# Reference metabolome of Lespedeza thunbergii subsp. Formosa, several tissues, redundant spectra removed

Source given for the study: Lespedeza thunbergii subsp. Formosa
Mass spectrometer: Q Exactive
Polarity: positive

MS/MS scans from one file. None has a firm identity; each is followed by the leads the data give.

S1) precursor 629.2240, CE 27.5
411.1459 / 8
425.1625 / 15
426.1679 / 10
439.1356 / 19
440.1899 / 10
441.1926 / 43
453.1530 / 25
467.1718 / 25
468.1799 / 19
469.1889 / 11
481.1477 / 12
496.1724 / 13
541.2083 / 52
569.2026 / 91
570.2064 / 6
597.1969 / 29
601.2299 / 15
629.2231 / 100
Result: Ion formula probably C33H33N4O9+. Confidence 0.59.
Peak assignments: 453.1530 = C23H23N3O7+•; 467.1718 = C27H23N4O4+; 481.1477 = C24H23N3O8+•; 496.1724 = C25H26N3O8+; 541.2083 = C30H29N4O6+ (loss of C3H4O3); 569.2026 = C31H29N4O7+ (loss of C2H4O2); 597.1969 = C32H29N4O8+ (loss of CH4O); 601.2299 = C32H33N4O8+ (loss of CO); 629.2231 = C33H33N4O9+ precursor

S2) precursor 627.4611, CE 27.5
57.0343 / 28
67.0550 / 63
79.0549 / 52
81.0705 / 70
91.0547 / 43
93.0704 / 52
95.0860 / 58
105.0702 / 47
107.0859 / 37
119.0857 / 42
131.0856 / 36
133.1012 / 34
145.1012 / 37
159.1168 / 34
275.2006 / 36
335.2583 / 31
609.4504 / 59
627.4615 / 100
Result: Ion formula probably C39H63O6+.
Peak assignments: 57.0343 = C3H5O+; 67.0550 = C5H7+; 79.0549 = C6H7+; 81.0705 = C6H9+; 91.0547 = C7H7+; 93.0704 = C7H9+; 95.0860 = C7H11+; 105.0702 = C8H9+; 107.0859 = C8H11+; 119.0857 = C9H11+; 131.0856 = C10H11+; 133.1012 = C10H13+; 145.1012 = C11H13+; 159.1168 = C12H15+; 275.2006 = C18H27O2+; 335.2583 = C21H35O3+; 609.4504 = C39H61O5+ (loss of H2O); 627.4615 = C39H63O6+ precursor

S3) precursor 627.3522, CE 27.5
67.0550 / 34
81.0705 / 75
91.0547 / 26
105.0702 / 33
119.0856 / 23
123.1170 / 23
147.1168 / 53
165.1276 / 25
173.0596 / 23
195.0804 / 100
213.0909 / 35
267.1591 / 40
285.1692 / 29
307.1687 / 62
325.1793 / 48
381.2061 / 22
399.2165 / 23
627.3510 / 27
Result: Ion formula probably C36H51O9+. Confidence 0.70.
Peak assignments: 67.0550 = C5H7+; 81.0705 = C6H9+; 91.0547 = C7H7+; 105.0702 = C8H9+; 119.0856 = C9H11+; 123.1170 = C9H15+; 147.1168 = C11H15+; 165.1276 = C11H17O+; 173.0596 = C11H9O2+; 195.0804 = C14H11O+; 213.0909 = C14H13O2+; 267.1591 = C15H23O4+; 285.1692 = C15H25O5+; 307.1687 = C21H23O2+; 325.1793 = C21H25O3+; 381.2061 = C24H29O4+; 399.2165 = C24H31O5+; 627.3510 = C36H51O9+ precursor

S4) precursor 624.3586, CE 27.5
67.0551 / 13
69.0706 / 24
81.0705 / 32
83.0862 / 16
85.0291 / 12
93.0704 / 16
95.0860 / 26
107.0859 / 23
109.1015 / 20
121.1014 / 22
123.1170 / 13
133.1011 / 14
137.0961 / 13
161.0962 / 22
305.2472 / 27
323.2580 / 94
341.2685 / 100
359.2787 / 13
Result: Formula candidates: C29H54NO13+, score 0.78. Top candidate: [M+NH4]+ of C29H50O13. If C29H54NO13+: main product ions: 359.2787 C20H39O5+, 341.2685 C20H37O4+, 323.2580 C20H35O3+, 305.2472 C20H33O2+, 161.0962 C11H13O+, 137.0961 C9H13O+, 133.1011 C10H13+, 123.1170 C9H15+, 121.1014 C9H13+, 109.1015 C8H13+, 107.0859 C8H11+, 95.0860 C7H11+, 93.0704 C7H9+, 85.0291 C4H5O2+, 83.0862 C6H11+, 81.0705 C6H9+, 69.0706 C5H9+, 67.0551 C5H7+.

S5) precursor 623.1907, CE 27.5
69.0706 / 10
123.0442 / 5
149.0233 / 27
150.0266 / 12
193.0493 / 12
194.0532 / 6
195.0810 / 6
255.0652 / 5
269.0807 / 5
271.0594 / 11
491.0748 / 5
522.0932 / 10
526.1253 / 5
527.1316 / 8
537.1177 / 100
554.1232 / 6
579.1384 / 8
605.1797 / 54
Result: Ion formula probably C36H31O10+. Confidence 0.55.
Peak assignments: 69.0706 = C5H9+; 123.0442 = C7H7O2+; 149.0233 = C8H5O3+; 193.0493 = C10H9O4+; 195.0810 = C14H11O+; 255.0652 = C15H11O4+; 269.0807 = C16H13O4+; 537.1177 = C31H21O9+ (loss of C5H10O); 605.1797 = C36H29O9+ (loss of H2O)

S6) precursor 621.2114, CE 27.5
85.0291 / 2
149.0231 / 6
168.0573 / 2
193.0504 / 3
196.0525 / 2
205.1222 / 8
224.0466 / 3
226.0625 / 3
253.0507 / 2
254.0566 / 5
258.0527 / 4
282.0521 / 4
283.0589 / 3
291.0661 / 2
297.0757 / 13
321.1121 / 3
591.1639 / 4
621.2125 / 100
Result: Low-mass fragments fit 85.0291 C4H5O2+.

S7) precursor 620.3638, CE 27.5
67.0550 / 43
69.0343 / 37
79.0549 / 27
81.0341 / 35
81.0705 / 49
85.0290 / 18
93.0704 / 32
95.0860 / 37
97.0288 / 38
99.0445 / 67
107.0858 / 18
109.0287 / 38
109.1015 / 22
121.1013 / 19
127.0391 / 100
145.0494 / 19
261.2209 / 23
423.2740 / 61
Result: Tentatively CCC=CCC=CCC=CCCCCCCCC(=O)OCC1OC(CO)(OC2OC(CO)C(O)C(O)C2O)C(O)C1O or a related isomer (C30H50O12, [M+NH4]+). Confidence 0.51.
Possible structures for C30H50O12 [M+NH4]+ (probability): CCC=CCC=CCC=CCCCCCCCC(=O)OCC1OC(CO)(OC2OC(CO)C(O)C(O)C2O)C(O)C1O: 0.08; CCC=CCC=CCC=CCCCCCCCC(=O)OCC1OC(OC2(CO)OC(CO)C(O)C2O)C(O)C(O)C1O: 0.07; CCC=CCC=CCC=CCCCCCCCC(=O)OCC1(OC2OC(CO)C(O)C(O)C2O)OC(CO)C(O)C1O: 0.07; not listed: 0.78
Peak assignments: 67.0550 = C5H7+; 69.0343 = C4H5O+; 79.0549 = C6H7+; 81.0341 = C5H5O+; 81.0705 = C6H9+; 85.0290 = C4H5O2+; 93.0704 = C7H9+; 95.0860 = C7H11+; 97.0288 = C5H5O2+; 99.0445 = C5H7O2+; 107.0858 = C8H11+; 109.0287 = C6H5O2+; 109.1015 = C8H13+; 121.1013 = C9H13+; 127.0391 = C6H7O3+; 145.0494 = C6H9O4+; 261.2209 = C18H29O+; 423.2740 = C24H39O6+

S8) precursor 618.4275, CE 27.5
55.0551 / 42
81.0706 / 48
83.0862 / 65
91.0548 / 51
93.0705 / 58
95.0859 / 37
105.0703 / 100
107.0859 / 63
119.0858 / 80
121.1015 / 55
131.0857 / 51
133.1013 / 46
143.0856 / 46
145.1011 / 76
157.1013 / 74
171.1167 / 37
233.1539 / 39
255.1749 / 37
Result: Formula candidates: C36H61NO5P+, score 0.17. Low-mass fragments fit 171.1167 C13H15+, 157.1013 C12H13+, 145.1011 C11H13+, 143.0856 C11H11+, 133.1013 C10H13+, 131.0857 C10H11+, 121.1015 C9H13+, 119.0858 C9H11+, 107.0859 C8H11+, 105.0703 C8H9+, 95.0859 C7H11+, 93.0705 C7H9+, 91.0548 C7H7+, 83.0862 C6H11+, 81.0706 C6H9+.

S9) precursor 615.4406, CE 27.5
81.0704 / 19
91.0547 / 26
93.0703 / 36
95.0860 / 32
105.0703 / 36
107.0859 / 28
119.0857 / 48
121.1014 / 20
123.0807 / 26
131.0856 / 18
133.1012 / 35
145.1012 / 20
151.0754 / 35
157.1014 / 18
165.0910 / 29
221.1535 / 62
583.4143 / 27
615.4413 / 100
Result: Ion formula probably C41H59O4+. Confidence 0.64.
Peak assignments: 81.0704 = C6H9+; 91.0547 = C7H7+; 93.0703 = C7H9+; 95.0860 = C7H11+; 105.0703 = C8H9+; 107.0859 = C8H11+; 119.0857 = C9H11+; 121.1014 = C9H13+; 123.0807 = C8H11O+; 131.0856 = C10H11+; 133.1012 = C10H13+; 145.1012 = C11H13+; 151.0754 = C9H11O2+; 157.1014 = C12H13+; 165.0910 = C10H13O2+; 221.1535 = C14H21O2+; 583.4143 = C40H55O3+ (loss of CH4O); 615.4413 = C41H59O4+ precursor

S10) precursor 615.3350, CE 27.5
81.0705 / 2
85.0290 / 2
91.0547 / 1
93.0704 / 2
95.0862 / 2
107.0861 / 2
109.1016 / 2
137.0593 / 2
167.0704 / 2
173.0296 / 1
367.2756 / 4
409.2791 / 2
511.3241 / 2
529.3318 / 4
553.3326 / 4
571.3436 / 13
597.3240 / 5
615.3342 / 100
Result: Losses from the precursor: H2O to 597.3240. Low-mass fragments fit 109.1016 C8H13+, 107.0861 C8H11+, 95.0862 C7H11+, 93.0704 C7H9+, 91.0547 C7H7+, 85.0290 C4H5O2+, 81.0705 C6H9+.

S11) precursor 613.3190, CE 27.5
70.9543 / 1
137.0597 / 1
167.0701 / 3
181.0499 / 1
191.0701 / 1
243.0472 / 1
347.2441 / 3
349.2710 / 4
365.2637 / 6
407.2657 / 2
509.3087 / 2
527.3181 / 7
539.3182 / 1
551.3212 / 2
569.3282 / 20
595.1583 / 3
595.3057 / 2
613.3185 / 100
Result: Ion formula probably C29H50NaO12+.

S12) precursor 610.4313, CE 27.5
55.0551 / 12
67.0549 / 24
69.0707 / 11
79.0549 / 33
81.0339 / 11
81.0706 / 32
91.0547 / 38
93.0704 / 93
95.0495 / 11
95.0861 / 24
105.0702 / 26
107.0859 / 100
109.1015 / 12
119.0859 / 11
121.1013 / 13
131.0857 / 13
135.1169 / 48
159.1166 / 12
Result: Ion C34H60NO8+, likely [M+NH4]+ of C34H56O8; structure open. Confidence 0.87.
Peak assignments: 55.0551 = C4H7+; 67.0549 = C5H7+; 69.0707 = C5H9+; 79.0549 = C6H7+; 81.0339 = C5H5O+; 81.0706 = C6H9+; 91.0547 = C7H7+; 93.0704 = C7H9+; 95.0495 = C6H7O+; 95.0861 = C7H11+; 105.0702 = C8H9+; 107.0859 = C8H11+; 109.1015 = C8H13+; 119.0859 = C9H11+; 121.1013 = C9H13+; 131.0857 = C10H11+; 135.1169 = C10H15+; 159.1166 = C12H15+

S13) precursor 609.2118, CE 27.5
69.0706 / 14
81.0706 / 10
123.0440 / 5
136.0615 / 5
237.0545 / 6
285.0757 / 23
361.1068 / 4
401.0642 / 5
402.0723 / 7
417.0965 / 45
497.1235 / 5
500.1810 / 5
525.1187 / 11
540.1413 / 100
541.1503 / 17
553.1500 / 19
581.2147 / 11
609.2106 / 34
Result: Losses from the precursor: C4H8 to 553.1500, C5H8 to 541.1503.

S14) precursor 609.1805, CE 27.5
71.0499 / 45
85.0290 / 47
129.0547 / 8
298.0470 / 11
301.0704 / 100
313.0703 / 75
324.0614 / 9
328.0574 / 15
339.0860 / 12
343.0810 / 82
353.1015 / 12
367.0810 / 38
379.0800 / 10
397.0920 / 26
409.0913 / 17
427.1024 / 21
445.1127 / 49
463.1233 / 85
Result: Tentatively COc1cc(-c2cc(=O)c3c(O)c(C4OC(CO)C(O)C(O)C4OC4OC(C)C(O)C(O)C4O)c(O)cc3o2)ccc1O or a related isomer (C28H32O15, [M+H]+). Likely class: Flavonoids. Confidence 0.52.
Possible structures for C28H32O15 [M+H]+ (probability): COc1cc(-c2cc(=O)c3c(O)c(C4OC(CO)C(O)C(O)C4OC4OC(C)C(O)C(O)C4O)c(O)cc3o2)ccc1O: 0.08; COc1ccc(-c2cc(=O)c3c(O)c(C4OC(CO)C(O)C(O)C4OC4OC(C)C(O)C(O)C4O)c(O)cc3o2)cc1O (in silico): 0.05; COc1cc2oc(-c3ccc(O)c(O)c3)cc(=O)c2c(O)c1C1OC(CO)C(O)C(O)C1OC1OC(C)C(O)C(O)C1O: 0.03; not listed: 0.84
Peak assignments: 71.0499 = C4H7O+; 85.0290 = C4H5O2+; 129.0547 = C6H9O3+; 298.0470 = C16H10O6+•; 301.0704 = C16H13O6+; 313.0703 = C17H13O6+; 328.0574 = C17H12O7+•; 339.0860 = C19H15O6+; 343.0810 = C18H15O7+; 353.1015 = C20H17O6+; 367.0810 = C20H15O7+; 397.0920 = C21H17O8+; 427.1024 = C22H19O9+; 445.1127 = C22H21O10+; 463.1233 = C22H23O11+

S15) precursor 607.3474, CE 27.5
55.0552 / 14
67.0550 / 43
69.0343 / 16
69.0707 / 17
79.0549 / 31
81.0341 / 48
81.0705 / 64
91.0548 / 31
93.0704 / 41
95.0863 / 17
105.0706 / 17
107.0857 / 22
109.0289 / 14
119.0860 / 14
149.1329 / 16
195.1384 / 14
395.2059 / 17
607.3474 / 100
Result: Ion formula probably C33H51O10+. Confidence 0.78.
Peak assignments: 55.0552 = C4H7+; 67.0550 = C5H7+; 69.0343 = C4H5O+; 69.0707 = C5H9+; 79.0549 = C6H7+; 81.0341 = C5H5O+; 81.0705 = C6H9+; 91.0548 = C7H7+; 93.0704 = C7H9+; 95.0863 = C7H11+; 105.0706 = C8H9+; 107.0857 = C8H11+; 109.0289 = C6H5O2+; 119.0860 = C9H11+; 149.1329 = C11H17+; 195.1384 = C12H19O2+; 395.2059 = C21H31O7+; 607.3474 = C33H51O10+ precursor
